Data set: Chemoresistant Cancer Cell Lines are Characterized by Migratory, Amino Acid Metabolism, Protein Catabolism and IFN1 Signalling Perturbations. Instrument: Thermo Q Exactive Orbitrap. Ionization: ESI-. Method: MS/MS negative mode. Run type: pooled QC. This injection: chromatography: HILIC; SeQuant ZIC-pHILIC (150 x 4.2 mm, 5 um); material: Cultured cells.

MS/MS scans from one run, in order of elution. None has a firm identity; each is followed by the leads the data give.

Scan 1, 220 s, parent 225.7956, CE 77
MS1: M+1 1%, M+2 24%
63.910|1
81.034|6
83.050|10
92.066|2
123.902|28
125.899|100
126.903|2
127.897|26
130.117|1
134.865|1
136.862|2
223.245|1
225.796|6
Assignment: No confident formula. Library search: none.

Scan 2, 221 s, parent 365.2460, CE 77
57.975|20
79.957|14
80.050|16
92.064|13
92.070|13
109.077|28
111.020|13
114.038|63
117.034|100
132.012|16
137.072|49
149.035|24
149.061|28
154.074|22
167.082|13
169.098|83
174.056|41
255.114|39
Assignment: The ion is C19H38ClO4-. Another ion of the same compound would help confirm this. Some main peaks are unassigned, so the spectrum may be mixed. The spectrum may be mixed.

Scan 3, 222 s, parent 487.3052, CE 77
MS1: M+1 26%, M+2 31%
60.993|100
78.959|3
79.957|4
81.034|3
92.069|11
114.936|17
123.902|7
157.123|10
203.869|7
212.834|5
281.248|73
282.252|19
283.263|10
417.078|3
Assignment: Ranked ion formulas (unconfirmed): C29H43O6- (score 0.71, explains 52%); C24H44ClN4O4- (score 0.09, explains 55%). Top candidate: [M-H]- of C29H44O6. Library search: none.

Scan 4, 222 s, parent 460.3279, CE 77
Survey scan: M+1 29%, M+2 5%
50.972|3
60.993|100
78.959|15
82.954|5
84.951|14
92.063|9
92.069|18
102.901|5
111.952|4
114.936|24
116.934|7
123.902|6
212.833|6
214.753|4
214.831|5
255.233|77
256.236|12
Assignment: Ranked ion formulas (unconfirmed): C24H46NO7- (score 0.22, explains 35%). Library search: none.

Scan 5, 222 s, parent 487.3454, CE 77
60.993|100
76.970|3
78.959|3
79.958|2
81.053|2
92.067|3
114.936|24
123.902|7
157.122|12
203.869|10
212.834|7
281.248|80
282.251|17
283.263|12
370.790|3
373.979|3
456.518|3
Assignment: Ranked ion formulas (unconfirmed): C27H51O5S- (score 0.23, explains 39%). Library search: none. The spectrum may be mixed.

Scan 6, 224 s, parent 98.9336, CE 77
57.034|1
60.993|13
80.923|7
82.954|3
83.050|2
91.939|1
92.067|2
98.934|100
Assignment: Mass differences fit H2O to 80.923. No confident formula. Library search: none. The spectrum may be mixed.

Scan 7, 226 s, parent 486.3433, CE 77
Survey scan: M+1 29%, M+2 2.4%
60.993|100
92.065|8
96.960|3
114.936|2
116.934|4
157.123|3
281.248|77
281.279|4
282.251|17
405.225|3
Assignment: Ranked ion formulas (unconfirmed): C26H48NO7- (score 0.85, explains 56%). If C26H48NO7-: main product ions: 281.248 C18H33O2-, 60.993 CHO3-. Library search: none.

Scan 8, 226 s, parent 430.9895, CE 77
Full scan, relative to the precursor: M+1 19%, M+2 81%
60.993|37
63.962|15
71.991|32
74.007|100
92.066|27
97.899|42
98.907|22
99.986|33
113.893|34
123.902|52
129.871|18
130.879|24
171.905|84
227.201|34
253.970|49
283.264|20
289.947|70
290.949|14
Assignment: Reads as inorganic or metal-containing ion.

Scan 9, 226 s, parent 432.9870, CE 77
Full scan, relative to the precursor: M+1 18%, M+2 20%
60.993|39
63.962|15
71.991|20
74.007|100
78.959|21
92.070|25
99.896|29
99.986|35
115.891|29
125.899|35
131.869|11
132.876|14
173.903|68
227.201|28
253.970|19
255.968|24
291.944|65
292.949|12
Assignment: Reads as inorganic or metal-containing ion.

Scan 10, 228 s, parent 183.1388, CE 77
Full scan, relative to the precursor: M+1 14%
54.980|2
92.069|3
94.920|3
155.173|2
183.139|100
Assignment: C11H19O2-; most likely C11H20O2 as [M-H]-. No structure assigned.

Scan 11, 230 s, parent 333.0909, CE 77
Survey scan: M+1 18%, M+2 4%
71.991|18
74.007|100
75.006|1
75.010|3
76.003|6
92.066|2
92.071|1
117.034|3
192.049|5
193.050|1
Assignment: Main product ions: 192.049 C10H10NOS-, 74.007 C2H4NS-, 71.991 C2H2NS-. [M-H]- of C16H18N2O4S; probably Penicillin G, CC1(C)SC2C(NC(=O)Cc3ccccc3)C(=O)N2C1C(=O)O or a near isomer.
Possible structures for C16H18N2O4S [M-H]- (probability): Penicillin G, CC1(C)SC2C(NC(=O)Cc3ccccc3)C(=O)N2C1C(=O)O 88%; not listed 12%

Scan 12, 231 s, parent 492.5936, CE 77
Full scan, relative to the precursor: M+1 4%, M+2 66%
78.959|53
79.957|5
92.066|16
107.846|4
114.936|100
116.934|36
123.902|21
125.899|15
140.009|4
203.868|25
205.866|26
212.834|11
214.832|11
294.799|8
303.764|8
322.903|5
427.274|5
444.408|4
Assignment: Reads as inorganic or metal-containing ion.

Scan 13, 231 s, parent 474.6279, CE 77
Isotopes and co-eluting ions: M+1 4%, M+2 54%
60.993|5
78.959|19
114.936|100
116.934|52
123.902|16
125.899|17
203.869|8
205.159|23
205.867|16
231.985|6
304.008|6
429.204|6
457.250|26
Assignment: Reads as inorganic or metal-containing ion.

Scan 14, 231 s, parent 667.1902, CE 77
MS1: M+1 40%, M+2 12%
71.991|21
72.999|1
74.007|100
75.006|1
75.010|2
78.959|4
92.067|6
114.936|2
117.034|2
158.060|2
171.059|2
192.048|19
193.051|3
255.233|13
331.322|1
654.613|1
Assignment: Ranked ion formulas (unconfirmed): C40H31N2O6S- (score 0.24, explains 70%). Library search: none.

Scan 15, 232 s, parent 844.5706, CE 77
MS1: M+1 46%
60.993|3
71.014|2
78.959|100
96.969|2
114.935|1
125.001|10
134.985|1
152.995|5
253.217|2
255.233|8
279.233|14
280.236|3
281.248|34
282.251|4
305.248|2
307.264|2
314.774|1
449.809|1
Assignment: Tentative composition C45H83NO11P-.
Possible structures for C45H84NO11P [M-H]- (probability): CCCCCCCCC=CCCCCCCCC(=O)OCC(COP(=O)(O)OCCNC(=O)OCCOC)OC(=O)CCCCCCCC=CCCCCCCCC 13%; not listed 87%

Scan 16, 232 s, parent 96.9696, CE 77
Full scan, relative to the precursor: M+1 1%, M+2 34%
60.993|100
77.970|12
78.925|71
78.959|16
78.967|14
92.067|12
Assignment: Mass differences fit H2O to 78.959, HCl to 60.993. No confident formula. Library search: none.

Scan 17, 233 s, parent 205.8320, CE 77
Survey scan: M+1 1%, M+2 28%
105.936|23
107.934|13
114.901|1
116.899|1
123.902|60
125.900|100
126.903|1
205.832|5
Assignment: Reads as inorganic or metal-containing ion.

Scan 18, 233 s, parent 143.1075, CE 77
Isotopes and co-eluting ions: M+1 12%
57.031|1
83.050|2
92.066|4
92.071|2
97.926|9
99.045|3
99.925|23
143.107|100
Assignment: Tentative composition C8H15O2-.

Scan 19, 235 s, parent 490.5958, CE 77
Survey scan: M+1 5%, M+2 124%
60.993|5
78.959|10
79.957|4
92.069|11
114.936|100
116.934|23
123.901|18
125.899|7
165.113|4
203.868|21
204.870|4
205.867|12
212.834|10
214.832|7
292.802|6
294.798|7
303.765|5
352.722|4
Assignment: Reads as inorganic or metal-containing ion.

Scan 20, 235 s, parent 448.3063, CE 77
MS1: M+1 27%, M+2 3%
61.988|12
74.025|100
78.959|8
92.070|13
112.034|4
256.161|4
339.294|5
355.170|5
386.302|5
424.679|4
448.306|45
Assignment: Tentative composition C26H42NO5-. The call may need more than this one scan.

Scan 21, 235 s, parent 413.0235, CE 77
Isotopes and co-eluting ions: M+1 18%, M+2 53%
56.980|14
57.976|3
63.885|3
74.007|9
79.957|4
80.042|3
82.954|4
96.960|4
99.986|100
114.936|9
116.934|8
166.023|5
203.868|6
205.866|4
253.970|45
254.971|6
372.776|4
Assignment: Reads as inorganic or metal-containing ion.

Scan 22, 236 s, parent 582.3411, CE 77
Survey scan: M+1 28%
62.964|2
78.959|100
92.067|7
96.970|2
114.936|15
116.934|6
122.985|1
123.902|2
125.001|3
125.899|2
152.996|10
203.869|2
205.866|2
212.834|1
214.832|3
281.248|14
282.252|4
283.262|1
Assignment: Main product ions: 281.248 C18H33O2-, 152.996 C3H6O5P-, 78.959 O3P-. Tentative composition C27H53NO10P-.

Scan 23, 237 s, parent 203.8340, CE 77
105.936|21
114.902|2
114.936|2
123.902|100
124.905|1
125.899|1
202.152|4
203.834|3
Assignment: Reads as inorganic or metal-containing ion.

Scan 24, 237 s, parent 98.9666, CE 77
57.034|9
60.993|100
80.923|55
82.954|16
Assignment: Reads as inorganic or metal-containing ion.

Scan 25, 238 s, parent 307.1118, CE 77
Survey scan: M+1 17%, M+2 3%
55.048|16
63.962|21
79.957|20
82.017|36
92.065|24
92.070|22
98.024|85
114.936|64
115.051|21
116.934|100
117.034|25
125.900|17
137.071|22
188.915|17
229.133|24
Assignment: Tentative composition C15H19N2O3S-. The call may need more than this one scan.
